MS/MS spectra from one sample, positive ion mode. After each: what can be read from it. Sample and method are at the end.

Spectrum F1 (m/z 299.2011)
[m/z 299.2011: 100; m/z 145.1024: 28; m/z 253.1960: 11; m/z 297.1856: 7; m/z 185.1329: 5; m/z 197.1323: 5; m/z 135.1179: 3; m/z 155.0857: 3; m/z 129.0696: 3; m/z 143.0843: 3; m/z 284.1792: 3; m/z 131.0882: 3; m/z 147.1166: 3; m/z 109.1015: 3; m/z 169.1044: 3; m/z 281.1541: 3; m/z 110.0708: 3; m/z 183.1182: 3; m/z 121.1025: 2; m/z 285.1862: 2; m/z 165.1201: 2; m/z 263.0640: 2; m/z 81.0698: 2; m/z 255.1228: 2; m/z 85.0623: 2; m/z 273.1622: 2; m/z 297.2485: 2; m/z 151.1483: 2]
Composition C20H27O2+; not identified further. Eluted at 355 s.

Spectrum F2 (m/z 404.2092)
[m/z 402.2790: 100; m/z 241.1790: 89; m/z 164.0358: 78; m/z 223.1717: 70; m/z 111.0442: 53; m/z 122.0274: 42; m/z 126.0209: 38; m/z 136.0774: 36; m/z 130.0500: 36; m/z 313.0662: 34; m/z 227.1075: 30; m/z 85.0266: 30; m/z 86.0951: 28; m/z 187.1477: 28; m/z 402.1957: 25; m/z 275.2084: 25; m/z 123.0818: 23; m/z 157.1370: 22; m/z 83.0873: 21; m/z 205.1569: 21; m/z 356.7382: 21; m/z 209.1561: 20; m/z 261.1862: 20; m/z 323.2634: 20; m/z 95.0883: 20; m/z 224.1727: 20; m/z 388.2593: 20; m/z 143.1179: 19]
Tentative composition C19H34NO6S+. A better scan would help confirm this. Eluted at 347 s.

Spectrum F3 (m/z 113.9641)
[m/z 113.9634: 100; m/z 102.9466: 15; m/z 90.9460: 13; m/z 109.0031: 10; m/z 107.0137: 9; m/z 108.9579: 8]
Reads as inorganic or metal-containing ion. Eluted at 348 s.

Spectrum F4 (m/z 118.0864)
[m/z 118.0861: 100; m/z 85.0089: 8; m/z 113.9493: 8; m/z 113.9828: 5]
Composition C5H12NO2+; not identified further. Eluted at 351 s.

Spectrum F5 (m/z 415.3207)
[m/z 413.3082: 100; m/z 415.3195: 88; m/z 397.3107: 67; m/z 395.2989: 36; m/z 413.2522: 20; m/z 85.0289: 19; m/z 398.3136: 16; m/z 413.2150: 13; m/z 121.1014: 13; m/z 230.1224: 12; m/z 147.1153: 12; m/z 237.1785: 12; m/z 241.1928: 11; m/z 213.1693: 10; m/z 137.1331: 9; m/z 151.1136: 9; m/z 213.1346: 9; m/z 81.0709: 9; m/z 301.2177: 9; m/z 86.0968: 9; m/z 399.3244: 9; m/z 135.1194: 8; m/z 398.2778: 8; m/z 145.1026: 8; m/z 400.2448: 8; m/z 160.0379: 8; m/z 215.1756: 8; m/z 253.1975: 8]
C27H43O3+; most likely C27H42O3 as [M+H]+. No structure assigned. Eluted at 357 s.

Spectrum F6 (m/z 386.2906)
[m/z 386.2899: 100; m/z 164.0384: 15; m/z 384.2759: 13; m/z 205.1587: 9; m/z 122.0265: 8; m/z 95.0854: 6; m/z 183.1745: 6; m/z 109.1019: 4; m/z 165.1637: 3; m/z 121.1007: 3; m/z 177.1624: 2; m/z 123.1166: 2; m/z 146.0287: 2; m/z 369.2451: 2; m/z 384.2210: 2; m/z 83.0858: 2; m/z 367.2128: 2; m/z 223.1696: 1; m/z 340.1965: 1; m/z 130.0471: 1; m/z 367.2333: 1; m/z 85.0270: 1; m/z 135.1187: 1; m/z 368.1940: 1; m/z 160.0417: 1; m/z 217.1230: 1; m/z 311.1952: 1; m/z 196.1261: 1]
Tentative composition C21H40NO5+. Eluted at 344 s.

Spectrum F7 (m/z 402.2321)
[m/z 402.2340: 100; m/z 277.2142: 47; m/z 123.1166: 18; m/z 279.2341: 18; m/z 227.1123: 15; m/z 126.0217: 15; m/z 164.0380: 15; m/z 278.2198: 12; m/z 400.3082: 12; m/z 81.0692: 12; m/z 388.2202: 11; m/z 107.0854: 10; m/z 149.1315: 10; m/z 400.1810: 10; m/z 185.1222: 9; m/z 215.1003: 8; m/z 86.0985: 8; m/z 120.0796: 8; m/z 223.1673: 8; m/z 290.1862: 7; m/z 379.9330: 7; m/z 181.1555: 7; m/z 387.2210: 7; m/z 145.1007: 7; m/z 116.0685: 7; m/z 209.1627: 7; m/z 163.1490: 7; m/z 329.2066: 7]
By mass alone: 163.1490 C12H19+, 145.1007 C11H13+, 123.1166 C9H15+, 107.0854 C8H11+, 81.0692 C6H9+. Formula: undetermined. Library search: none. Eluted at 356 s.

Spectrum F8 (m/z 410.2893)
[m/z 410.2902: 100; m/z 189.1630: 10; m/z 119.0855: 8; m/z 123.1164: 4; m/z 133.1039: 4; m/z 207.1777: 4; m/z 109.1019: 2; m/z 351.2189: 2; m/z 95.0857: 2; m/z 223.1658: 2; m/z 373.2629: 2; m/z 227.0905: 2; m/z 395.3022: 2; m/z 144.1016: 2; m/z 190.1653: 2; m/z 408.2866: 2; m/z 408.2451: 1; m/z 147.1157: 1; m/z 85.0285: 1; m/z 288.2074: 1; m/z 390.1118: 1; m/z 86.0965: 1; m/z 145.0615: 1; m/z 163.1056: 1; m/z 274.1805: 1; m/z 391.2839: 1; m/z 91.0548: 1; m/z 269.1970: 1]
Tentative composition C23H40NO5+. Eluted at 353 s.

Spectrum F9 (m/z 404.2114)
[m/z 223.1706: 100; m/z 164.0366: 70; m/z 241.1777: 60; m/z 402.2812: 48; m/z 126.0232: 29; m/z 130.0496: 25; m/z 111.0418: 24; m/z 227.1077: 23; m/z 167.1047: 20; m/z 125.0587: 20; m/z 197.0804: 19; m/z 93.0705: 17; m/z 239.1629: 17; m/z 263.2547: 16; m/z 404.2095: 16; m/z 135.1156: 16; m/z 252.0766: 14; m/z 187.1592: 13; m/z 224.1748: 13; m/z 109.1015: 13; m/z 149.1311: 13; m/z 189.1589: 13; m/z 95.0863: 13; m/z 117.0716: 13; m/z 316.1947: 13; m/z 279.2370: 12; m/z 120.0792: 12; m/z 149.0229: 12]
Tentative composition C19H34NO6S+. A better scan would help confirm this. Eluted at 343 s.

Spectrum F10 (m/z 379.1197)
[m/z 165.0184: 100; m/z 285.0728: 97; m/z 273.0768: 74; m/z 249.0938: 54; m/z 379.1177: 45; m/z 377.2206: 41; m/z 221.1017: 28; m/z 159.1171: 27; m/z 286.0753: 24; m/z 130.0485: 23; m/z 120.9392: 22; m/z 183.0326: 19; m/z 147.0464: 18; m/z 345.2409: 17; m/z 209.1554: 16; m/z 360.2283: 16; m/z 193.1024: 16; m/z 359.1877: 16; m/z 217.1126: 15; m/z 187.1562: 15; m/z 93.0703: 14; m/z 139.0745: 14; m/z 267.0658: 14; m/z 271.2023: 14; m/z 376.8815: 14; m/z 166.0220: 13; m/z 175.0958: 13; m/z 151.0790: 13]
By mass alone: 159.1171 C12H15+, 93.0703 C7H9+. Formula: undetermined. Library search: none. Eluted at 344 s.

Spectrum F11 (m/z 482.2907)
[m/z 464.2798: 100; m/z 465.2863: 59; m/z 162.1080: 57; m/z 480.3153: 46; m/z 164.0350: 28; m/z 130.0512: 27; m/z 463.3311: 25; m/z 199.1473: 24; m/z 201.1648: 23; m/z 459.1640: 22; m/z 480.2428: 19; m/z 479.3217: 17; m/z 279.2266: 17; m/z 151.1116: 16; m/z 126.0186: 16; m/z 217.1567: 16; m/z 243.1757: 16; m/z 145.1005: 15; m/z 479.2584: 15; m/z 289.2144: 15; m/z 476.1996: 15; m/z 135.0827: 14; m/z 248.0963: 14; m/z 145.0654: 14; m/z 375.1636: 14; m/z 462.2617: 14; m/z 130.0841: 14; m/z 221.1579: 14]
Mass differences fit H2O to 464.2798. By mass alone: 126.0186 C5H4NO3+. Formula: undetermined. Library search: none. Eluted at 359 s.

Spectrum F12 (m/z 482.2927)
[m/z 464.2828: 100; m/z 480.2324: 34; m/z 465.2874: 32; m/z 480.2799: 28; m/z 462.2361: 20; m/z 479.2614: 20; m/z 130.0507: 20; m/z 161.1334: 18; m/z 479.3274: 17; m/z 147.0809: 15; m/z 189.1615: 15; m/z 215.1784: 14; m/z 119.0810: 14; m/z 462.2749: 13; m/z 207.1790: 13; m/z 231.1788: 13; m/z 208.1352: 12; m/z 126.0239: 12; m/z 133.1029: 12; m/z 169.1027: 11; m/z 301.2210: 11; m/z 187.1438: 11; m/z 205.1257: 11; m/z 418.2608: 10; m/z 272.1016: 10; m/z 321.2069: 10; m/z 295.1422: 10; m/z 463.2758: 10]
Mass differences fit H2O to 464.2828. By mass alone: 161.1334 C12H17+, 130.0507 C5H8NO3+, 119.0810 C4H11N2O2+. Formula: undetermined. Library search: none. Eluted at 347 s.

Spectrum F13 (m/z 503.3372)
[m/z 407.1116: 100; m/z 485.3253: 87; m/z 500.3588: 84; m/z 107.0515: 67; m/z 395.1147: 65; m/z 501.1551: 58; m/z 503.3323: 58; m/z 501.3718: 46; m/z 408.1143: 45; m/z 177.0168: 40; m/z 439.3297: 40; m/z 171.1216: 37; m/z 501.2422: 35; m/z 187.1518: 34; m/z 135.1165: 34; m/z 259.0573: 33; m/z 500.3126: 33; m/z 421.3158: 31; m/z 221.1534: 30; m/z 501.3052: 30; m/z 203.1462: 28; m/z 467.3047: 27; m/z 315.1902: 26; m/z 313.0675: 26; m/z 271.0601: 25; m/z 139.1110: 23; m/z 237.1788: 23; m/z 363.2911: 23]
By mass alone: 135.1165 C10H15+. Formula: undetermined. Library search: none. Eluted at 356 s.

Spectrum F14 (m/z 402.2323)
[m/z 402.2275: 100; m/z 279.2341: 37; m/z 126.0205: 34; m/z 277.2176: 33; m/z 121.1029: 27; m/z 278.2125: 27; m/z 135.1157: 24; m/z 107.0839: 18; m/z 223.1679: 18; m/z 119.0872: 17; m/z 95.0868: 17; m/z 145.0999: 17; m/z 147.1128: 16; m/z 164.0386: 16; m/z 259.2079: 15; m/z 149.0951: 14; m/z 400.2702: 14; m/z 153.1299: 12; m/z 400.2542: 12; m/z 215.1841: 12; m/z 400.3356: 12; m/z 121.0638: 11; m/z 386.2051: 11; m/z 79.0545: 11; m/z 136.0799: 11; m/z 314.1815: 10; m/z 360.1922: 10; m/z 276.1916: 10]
By mass alone: 147.1128 C6H15N2O2+, 79.0545 C6H7+. Formula: undetermined. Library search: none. Eluted at 353 s.

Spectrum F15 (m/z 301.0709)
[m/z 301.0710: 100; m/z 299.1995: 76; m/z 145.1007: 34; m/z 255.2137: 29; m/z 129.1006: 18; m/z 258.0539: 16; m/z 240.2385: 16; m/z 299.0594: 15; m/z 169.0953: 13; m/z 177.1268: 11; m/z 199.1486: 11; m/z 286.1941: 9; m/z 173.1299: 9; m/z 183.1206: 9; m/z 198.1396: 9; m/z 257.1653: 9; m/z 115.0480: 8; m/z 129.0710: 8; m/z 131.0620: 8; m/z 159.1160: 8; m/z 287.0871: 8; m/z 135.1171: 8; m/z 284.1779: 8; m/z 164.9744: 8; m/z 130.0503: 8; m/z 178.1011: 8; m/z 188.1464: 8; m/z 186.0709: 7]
By mass alone: 130.0503 C5H8NO3+. Formula: undetermined. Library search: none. Eluted at 347 s.

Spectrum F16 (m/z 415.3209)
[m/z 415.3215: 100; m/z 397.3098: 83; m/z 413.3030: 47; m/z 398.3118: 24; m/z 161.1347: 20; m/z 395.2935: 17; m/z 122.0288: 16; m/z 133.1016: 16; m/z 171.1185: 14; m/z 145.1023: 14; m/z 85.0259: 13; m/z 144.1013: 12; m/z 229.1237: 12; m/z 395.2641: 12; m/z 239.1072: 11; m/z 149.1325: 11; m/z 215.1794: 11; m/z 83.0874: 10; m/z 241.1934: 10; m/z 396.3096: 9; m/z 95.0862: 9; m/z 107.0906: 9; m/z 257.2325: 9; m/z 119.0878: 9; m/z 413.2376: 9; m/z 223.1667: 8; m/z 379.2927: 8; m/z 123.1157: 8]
Composition C27H43O3+; not identified further. Eluted at 349 s.

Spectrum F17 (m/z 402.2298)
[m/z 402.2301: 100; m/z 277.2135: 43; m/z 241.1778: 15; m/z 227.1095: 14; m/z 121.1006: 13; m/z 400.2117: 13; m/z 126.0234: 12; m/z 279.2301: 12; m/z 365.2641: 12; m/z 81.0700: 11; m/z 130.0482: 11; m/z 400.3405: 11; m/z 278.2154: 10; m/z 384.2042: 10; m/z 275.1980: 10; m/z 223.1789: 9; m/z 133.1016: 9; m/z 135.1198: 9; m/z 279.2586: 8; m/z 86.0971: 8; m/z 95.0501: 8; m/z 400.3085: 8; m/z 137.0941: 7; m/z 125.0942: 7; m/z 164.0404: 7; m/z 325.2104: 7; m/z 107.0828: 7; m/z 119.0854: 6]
Tentative composition C20H36NO5S+. A better scan would help confirm this. Eluted at 353 s.

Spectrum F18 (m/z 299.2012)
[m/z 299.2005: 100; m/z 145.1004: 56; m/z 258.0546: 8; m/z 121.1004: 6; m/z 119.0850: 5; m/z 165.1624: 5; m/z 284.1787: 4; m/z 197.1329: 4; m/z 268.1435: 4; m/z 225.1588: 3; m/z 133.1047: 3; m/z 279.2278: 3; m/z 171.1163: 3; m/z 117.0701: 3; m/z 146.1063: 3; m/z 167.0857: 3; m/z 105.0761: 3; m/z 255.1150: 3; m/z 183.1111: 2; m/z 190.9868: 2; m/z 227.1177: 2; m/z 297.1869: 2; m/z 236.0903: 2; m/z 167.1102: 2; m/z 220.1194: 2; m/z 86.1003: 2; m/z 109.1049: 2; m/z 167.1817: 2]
Tentative composition C20H27O2+. Eluted at 349 s.
Peak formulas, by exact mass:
117.0701: C9H9+
119.0850: C9H11+
121.1004: C9H13+
145.1004: C11H13+
167.0857: C13H11+
171.1163: C13H15+
197.1329: C15H17+
299.2005: precursor

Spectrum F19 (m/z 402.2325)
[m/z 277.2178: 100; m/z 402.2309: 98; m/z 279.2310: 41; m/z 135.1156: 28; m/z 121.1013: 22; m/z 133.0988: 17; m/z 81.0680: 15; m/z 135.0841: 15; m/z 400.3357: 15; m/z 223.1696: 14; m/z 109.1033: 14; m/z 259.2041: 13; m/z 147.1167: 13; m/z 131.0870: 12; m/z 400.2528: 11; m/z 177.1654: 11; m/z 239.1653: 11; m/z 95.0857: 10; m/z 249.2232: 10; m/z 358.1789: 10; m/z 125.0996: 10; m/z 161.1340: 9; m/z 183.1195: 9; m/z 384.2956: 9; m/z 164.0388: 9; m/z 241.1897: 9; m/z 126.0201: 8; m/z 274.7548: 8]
Tentative composition C20H36NO5S+. A better scan would help confirm this. Eluted at 355 s.
Peak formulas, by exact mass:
95.0857: C7H11+
121.1013: C9H13+
135.0841: C6H15OS+
147.1167: C11H15+
183.1195: C11H19S+
223.1696: C14H23O2+
239.1653: C14H23O3+
277.2178: C18H29O2+
279.2310: C18H31O2+
402.2309: precursor

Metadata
Organism or sample type: Mus musculus
Mass spectrometer: maXis
Preparation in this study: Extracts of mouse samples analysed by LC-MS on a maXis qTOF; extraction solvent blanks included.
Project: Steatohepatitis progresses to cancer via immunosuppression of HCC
Keywords: HCC, NAFLD, NASH
Accession: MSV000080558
